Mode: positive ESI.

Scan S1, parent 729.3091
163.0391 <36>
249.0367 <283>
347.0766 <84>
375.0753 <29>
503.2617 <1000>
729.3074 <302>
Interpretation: Peaks explained: 503.2617 C26H40NaO8+, 347.0766 C17H15O8+, 249.0367 C10H10NaO6+. Ion formula probably C36H50NaO14+. Elutes at 6.1 min.

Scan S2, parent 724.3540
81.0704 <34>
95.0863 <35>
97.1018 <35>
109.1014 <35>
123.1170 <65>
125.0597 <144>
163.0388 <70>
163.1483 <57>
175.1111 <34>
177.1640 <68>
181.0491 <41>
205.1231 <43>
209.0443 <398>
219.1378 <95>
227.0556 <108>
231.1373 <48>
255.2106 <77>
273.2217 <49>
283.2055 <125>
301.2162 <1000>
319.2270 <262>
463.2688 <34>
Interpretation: Main product ions: 319.2270 C20H31O3+, 301.2162 C20H29O2+, 283.2055 C20H27O+, 227.0556 C10H11O6+, 209.0443 C10H9O5+, 125.0597 C7H9O2+. Ion formula probably C36H54NO14+. Elutes at 6.1 min.

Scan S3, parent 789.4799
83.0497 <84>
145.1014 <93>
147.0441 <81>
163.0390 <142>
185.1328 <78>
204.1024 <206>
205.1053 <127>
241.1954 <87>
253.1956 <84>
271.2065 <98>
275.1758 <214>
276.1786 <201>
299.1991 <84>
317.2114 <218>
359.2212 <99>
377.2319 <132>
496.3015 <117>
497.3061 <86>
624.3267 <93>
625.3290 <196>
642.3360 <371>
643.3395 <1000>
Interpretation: Low-mass fragments fit 145.1014 C11H13+, 83.0497 C5H7O+. Elutes at 6.1 min.

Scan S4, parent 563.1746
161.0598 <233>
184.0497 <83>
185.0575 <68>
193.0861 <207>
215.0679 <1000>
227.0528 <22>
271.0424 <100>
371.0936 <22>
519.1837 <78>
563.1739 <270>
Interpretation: Assigned ions: 215.0679 C11H12NaO3+, 193.0861 C11H13O3+, 161.0598 C10H9O2+. Ion formula probably C25H32NaO13+. Elutes at 6.3 min.

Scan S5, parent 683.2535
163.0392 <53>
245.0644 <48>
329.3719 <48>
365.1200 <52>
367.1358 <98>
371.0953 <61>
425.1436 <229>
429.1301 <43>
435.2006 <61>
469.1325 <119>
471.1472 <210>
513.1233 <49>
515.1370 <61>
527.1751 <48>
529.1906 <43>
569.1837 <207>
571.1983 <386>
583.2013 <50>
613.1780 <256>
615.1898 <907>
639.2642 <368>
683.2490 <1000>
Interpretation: Neutral losses: CO2 to 639.2642, C5H8 to 615.1898. Elutes at 6.4 min.

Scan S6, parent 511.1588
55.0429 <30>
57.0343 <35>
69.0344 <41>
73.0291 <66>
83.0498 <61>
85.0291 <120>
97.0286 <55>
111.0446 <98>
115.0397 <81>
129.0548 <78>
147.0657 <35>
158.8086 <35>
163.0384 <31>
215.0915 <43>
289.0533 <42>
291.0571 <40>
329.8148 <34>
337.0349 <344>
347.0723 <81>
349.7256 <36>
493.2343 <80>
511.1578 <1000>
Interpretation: Low-mass fragments fit 115.0397 C5H7O3+, 111.0446 C6H7O2+, 85.0291 C4H5O2+. Elutes at 6.3 min.

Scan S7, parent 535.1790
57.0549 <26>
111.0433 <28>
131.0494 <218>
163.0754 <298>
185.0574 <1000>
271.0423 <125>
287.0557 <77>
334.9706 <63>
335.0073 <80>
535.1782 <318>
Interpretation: Fragments: 271.0423 C9H12NaO8+, 185.0574 C10H10NaO2+, 163.0754 C10H11O2+, 131.0494 C9H7O+. Ion formula probably C24H32NaO12+. Elutes at 6.4 min.
Chance of each structure for C24H32O12 [M+Na]+: COc1cc(C=CCOC(=O)CC(C)C)ccc1OC1OC(COC(=O)CC(=O)O)C(O)C(O)C1O (in silico) (0.10) | other (0.90)

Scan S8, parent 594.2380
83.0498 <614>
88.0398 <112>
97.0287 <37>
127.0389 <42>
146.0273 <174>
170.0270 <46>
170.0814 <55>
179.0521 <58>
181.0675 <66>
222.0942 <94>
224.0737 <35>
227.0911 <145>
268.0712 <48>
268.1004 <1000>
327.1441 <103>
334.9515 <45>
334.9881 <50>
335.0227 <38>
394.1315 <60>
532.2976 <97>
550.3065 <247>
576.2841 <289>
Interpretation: Low-mass fragments fit 170.0814 C8H12NO3+, 88.0398 C3H6NO2+, 83.0498 C5H7O+. Elutes at 6.3 min.

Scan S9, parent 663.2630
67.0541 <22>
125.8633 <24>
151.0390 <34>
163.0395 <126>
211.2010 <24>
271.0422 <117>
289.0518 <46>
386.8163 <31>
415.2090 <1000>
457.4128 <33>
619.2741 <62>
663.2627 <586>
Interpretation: Fragments: 415.2090 C22H32NaO6+, 163.0395 C9H7O3+. Ion formula probably C31H44NaO14+. Elutes at 6.2 min.

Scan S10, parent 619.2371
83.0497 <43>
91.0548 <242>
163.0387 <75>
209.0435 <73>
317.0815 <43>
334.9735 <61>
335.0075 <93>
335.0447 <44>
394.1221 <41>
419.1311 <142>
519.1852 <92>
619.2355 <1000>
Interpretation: Low-mass fragments fit 91.0548 C7H7+, 83.0497 C5H7O+. Possible markers: 91.0548 (benzyl or tropylium). Elutes at 6.4 min.

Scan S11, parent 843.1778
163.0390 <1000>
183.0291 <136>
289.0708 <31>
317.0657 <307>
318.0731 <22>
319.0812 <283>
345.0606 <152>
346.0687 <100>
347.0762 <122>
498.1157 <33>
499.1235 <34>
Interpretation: Fragment formulas: 319.0812 C16H15O7+, 317.0657 C16H13O7+, 163.0390 C9H7O3+. Ion formula probably C42H35O19+. Elutes at 6.1 min.

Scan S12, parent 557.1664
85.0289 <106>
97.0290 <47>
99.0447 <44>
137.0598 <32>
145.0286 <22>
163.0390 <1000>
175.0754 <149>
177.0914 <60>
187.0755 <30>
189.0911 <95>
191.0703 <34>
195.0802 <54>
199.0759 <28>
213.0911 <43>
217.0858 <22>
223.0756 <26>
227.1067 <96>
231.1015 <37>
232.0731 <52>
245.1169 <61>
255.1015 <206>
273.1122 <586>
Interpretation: Candidate ion formulas, none certain: C28H29O12+ 0.79. Top candidate: [M+H]+ of C28H28O12. If C28H29O12+: assigned ions: 273.1122 C16H17O4+, 163.0390 C9H7O3+. Elutes at 6.4 min.

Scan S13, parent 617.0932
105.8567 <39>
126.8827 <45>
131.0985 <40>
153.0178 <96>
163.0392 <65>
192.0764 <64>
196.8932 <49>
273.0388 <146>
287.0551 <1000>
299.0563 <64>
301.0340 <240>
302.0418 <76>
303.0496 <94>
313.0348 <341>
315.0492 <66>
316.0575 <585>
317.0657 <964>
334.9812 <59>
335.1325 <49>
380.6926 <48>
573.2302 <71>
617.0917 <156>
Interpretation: Assigned ions: 317.0657 C16H13O7+, 313.0348 C16H9O7+, 301.0340 C15H9O7+, 287.0551 C15H11O6+. Ion C31H21O14+, likely [M+H]+ of C31H20O14; structure open. Class: Flavonoids. Elutes at 6.1 min.
Chance of each structure for C31H20O14 [M+H]+: O=c1c(O)c(-c2ccc(O)c(OCOc3cc(-c4oc5cc(O)cc(O)c5c(=O)c4O)ccc3O)c2)oc2cc(O)cc(O)c12 (0.18) | COc1cc(-c2oc3cc(O)cc(O)c3c(=O)c2O)ccc1OOc1ccc(-c2oc3cc(O)cc(O)c3c(=O)c2O)cc1O (in silico) (0.04) | other (0.78)

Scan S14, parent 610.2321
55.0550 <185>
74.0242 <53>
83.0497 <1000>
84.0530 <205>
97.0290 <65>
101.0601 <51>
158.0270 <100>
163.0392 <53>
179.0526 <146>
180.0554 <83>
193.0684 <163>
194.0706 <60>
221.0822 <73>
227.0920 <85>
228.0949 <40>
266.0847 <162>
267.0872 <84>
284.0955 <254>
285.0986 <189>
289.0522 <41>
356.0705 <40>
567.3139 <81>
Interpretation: Low-mass fragments fit 97.0290 C5H5O2+, 83.0497 C5H7O+, 74.0242 C2H4NO2+. Elutes at 6.0 min.

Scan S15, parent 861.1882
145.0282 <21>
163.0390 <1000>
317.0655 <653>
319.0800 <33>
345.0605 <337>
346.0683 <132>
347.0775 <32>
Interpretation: Fragments: 317.0655 C16H13O7+, 163.0390 C9H7O3+. Ion formula probably C42H37O20+. Elutes at 6.1 min.

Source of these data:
Species: Euthamia graminifolia
Mass spectrometer: Orbitrap Fusion
Study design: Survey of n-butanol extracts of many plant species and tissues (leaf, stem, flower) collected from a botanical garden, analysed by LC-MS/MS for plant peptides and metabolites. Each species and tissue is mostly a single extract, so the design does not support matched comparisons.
Setting: botanical garden, adult live plants
Material: flower
Project: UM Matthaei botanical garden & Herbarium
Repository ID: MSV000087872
